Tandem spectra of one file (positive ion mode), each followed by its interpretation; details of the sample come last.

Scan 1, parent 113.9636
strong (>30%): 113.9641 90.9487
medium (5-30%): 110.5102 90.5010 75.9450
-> Likely iron adduct ion: FeC2H4NO+. A better scan would help confirm this. It comes off at 14.8 min.

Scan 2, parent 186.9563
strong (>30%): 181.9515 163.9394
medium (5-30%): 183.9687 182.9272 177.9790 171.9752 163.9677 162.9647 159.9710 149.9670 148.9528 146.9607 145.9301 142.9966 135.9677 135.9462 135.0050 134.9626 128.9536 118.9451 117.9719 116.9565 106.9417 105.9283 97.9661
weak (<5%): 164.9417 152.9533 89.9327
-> Likely inorganic or metal-containing ion. It comes off at 14.8 min.

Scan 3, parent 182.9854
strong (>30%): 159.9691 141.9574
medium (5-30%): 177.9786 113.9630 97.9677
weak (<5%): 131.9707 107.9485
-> Likely inorganic or metal-containing ion. It comes off at 14.9 min.

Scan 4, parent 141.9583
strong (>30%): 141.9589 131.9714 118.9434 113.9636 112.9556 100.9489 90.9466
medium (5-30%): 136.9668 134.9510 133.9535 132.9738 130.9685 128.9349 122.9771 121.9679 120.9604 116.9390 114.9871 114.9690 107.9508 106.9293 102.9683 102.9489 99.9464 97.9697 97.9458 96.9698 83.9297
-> Likely inorganic or metal-containing ion. A better scan would help confirm this. It comes off at 14.9 min.

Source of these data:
Organism: Citrus sinensis
Acquired on: maXis 4G
Sample metadata: material: leaf; extract: ethanol (100%)
Project: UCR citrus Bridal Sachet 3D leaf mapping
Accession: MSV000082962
